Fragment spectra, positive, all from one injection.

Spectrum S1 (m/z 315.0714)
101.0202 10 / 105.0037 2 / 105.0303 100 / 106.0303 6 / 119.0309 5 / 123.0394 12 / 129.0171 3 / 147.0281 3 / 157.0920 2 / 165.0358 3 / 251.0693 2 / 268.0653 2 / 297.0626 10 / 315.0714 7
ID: Composition C13H15O9+; not identified further. This ion alone may not settle the call. Much of the strong signal is not assigned to this ion. tR 69 s.

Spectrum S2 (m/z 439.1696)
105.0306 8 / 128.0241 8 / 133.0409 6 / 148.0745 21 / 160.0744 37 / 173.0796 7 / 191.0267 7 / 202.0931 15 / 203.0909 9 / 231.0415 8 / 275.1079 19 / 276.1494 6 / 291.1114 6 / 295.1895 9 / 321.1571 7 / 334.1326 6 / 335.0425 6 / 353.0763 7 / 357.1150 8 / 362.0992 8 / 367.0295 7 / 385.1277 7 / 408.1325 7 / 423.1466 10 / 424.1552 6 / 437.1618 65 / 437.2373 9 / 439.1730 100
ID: Likely formula C20H26N2O9 ([M+H]+, ion C20H27N2O9+). This scan alone may not settle the call. (p = 0.93). tR 75 s.
Candidates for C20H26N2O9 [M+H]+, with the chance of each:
  CNCCc1c[nH]c2ccc(OC3OC(COC(=O)CC(=O)O)C(O)C(O)C3O)cc12 (in silico) (0.16)
  none of these (0.84)

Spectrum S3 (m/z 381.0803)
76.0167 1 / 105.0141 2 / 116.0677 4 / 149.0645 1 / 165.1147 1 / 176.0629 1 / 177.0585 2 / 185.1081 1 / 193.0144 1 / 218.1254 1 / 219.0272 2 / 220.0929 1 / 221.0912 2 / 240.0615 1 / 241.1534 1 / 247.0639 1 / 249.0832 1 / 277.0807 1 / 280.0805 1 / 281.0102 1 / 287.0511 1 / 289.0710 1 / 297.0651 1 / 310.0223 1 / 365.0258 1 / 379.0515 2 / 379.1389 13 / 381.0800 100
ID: Mass differences fit C6H10O5 to 219.0272. Best ion formula, uncertain: C12H22KO11+. This ion alone may not settle the call. tR 17 s.

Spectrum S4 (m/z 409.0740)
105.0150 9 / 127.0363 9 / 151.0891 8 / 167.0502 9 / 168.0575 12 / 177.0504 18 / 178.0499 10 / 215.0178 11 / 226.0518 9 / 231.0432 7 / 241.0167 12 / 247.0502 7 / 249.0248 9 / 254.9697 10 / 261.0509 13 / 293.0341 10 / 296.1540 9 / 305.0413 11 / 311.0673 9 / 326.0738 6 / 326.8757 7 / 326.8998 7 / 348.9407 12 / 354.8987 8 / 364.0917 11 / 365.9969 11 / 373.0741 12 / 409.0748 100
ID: Composition C16H18NaO11+; not identified further. This ion alone may not settle the call. tR 25 s.

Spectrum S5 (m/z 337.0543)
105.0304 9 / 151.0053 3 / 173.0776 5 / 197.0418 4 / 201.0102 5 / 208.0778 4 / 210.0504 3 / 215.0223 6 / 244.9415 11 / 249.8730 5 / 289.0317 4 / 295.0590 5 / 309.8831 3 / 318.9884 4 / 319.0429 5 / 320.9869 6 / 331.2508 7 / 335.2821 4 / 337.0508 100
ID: Mass differences fit H2O to 319.0429. Composition C13H14NaO9+; not identified further. This ion alone may not settle the call. tR 58 s.

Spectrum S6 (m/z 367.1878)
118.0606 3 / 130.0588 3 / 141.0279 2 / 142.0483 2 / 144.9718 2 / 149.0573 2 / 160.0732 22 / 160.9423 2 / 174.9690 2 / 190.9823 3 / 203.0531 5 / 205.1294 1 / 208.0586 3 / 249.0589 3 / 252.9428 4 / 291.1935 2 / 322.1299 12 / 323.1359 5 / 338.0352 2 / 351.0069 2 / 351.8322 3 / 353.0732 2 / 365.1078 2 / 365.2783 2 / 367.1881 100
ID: Mass differences fit C2H7N to 322.1299. Likely formula C18H26N2O6 ([M+H]+, ion C18H27N2O6+). This scan alone may not settle the call. (p = 0.93). tR 43 s.
Candidates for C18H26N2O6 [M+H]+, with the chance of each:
  CN(C)CCc1c[nH]c2ccc(OC3OC(CO)C(O)C(O)C3O)cc12 (0.48)
  CN(C)CCc1c[nH]c2cc(OC3OC(CO)C(O)C(O)C3O)ccc12 (0.17)
  none of these (0.35)

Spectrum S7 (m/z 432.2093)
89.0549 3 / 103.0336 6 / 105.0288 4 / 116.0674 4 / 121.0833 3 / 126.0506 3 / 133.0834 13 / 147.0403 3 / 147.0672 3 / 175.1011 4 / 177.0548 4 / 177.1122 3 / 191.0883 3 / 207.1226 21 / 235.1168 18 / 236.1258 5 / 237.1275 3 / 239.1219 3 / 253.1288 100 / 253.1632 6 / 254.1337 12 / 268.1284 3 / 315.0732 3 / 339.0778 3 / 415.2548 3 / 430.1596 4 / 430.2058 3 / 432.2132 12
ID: Likely formula C16H30O12 ([M+NH4]+, ion C16H34NO12+). (p = 0.84). tR 81 s.

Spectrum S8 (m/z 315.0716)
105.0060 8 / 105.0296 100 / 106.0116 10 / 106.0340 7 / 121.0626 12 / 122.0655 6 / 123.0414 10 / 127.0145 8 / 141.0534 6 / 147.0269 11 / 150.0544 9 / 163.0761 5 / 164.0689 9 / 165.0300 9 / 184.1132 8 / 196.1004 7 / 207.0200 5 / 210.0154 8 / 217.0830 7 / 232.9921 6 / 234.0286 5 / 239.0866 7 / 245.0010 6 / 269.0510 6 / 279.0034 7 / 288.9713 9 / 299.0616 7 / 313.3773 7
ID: Best ion formula, uncertain: C14H11N4O5+. This scan alone may not settle the call. (p = 0.76). tR 25 s.

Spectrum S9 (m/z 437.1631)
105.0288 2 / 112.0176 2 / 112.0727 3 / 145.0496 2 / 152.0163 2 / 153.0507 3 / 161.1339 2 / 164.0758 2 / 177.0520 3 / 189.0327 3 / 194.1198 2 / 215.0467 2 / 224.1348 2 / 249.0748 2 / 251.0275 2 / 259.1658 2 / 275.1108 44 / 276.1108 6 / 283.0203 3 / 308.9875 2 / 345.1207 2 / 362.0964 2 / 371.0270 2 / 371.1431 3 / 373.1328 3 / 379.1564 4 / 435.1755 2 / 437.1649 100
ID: Mass differences fit C6H10O5 to 275.1108. Likely formula C16H30O12 ([M+Na]+, ion C16H30NaO12+). This ion alone may not settle the call. (p = 0.83). tR 79 s.

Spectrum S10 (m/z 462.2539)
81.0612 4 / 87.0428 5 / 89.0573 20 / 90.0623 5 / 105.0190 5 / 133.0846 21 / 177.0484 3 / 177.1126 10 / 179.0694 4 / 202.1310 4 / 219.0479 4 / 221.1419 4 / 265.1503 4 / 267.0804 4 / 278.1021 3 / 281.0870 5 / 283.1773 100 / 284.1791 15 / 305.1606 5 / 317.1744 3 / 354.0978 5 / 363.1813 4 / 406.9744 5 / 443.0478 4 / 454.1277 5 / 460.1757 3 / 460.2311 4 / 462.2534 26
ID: Composition C18H40NO12+; not identified further. Class: Organooxygen compounds. This scan alone may not settle the call. (p = 0.97). tR 83 s.

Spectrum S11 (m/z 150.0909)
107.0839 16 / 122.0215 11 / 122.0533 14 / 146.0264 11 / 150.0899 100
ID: Mass differences fit HNCO to 107.0839. Best ion formula, uncertain: C9H12NO+. tR 31 s.

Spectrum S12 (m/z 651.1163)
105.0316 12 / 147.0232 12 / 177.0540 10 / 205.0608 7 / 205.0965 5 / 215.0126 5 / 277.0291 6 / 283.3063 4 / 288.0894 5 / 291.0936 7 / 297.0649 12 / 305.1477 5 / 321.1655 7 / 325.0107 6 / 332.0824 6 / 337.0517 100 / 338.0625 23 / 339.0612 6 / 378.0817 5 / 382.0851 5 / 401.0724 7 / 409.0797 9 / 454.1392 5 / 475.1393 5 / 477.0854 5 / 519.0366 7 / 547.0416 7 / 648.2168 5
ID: Best ion formula, uncertain: C26H28NaO18+. This scan alone may not settle the call. (p = 0.73). tR 71 s.

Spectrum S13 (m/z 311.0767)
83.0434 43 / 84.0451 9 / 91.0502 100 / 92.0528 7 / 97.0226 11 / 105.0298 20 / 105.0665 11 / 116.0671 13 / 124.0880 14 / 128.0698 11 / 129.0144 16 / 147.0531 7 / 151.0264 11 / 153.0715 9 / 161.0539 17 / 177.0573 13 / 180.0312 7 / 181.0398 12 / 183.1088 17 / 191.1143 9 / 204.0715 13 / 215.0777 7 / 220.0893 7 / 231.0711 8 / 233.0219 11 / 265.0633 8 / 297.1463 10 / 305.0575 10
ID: Best ion formula, uncertain: C14H15O8+. This scan alone may not settle the call. Much of the strong signal is not assigned to this ion. tR 82 s.

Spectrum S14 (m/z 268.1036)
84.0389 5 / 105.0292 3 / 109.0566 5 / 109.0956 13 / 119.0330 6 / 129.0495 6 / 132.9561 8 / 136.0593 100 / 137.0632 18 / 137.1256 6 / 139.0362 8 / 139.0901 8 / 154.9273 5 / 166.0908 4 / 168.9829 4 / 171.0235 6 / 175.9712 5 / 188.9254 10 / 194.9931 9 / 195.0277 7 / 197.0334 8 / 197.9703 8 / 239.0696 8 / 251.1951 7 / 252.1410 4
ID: Mass differences fit C5H8O4 to 136.0593. Likely formula C10H13N5O4 ([M+H]+, ion C10H14N5O4+). (p = 0.90). tR 29 s.
Candidates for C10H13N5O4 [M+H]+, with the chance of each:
  Adenosine, Nc1ncnc2c1ncn2C1OC(CO)C(O)C1O (0.10)
  2-(hydroxymethyl)-5-(2-imino-1H-purin-9-yl)oxolane-3,4-diol, N=c1nc2c(c[nH]1)ncn2C1OC(CO)C(O)C1O (0.03)
  none of these (0.87)

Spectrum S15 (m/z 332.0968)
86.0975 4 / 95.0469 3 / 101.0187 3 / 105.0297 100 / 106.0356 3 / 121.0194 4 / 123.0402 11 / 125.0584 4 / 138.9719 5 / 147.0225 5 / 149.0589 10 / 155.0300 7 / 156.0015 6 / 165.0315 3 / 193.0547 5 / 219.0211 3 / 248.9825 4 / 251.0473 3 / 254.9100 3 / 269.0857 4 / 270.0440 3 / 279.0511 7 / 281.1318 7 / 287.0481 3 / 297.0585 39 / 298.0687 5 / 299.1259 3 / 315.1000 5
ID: Mass differences fit H2O + NH3 to 297.0585. Composition C13H18NO9+; not identified further. This scan alone may not settle the call. Much of the strong signal is not assigned to this ion. tR 62 s.

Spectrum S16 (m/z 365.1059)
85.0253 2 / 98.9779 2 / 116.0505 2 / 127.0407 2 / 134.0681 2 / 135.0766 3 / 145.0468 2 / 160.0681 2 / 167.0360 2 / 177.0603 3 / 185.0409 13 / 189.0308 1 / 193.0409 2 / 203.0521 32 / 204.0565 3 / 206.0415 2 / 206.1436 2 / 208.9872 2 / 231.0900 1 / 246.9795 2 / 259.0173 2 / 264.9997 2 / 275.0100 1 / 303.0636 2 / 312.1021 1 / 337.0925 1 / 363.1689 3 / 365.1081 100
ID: Mass differences fit C6H10O5 to 203.0521, C6H12O6 to 185.0409. Formula: undetermined. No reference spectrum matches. tR 20 s.

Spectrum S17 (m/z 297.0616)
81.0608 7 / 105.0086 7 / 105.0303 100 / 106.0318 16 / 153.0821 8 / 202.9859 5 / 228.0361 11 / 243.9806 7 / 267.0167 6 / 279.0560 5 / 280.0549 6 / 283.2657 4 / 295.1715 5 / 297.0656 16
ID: Best ion formula, uncertain: C13H13O8+. This scan alone may not settle the call. Much of the strong signal is not assigned to this ion. tR 62 s.

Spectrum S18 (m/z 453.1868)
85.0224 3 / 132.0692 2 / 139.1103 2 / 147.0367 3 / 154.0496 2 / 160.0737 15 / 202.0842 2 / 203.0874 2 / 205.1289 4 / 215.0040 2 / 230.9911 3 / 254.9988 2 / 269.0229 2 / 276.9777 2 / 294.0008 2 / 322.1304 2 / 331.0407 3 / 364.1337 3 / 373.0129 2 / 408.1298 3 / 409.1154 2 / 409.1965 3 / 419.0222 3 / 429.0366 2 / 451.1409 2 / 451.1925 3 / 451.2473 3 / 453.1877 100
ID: Mass differences fit CO2 to 409.1965, C2H7N to 408.1298. Likely formula C21H28N2O9 ([M+H]+, ion C21H29N2O9+). This scan alone may not settle the call. (p = 0.90). tR 76 s.
Candidates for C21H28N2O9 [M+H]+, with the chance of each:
  CN(C)CCc1c[nH]c2ccc(OC3OC(COC(=O)CC(=O)O)C(O)C(O)C3O)cc12 (in silico) (0.10)
  CN(C)CCc1c[nH]c2cccc(OC3OC(COC(=O)CC(=O)O)C(O)C(O)C3O)c12 (in silico) (0.05)
  none of these (0.85)

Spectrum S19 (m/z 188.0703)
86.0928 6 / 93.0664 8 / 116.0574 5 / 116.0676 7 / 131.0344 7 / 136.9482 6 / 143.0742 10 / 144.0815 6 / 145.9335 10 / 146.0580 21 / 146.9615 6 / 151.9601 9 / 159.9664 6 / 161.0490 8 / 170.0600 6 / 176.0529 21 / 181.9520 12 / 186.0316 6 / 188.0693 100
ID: Mass differences fit H2O to 170.0600. Main product ions: 170.0600 C11H8NO+, 146.0580 C9H8NO+, 144.0815 C10H10N+. Best ion formula, uncertain: C11H10NO2+. tR 73 s.

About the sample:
Species: Citrus sinensis
Mass spectrometer: maXis 4G
Material: leaf
Extract: ethanol (100%)
Data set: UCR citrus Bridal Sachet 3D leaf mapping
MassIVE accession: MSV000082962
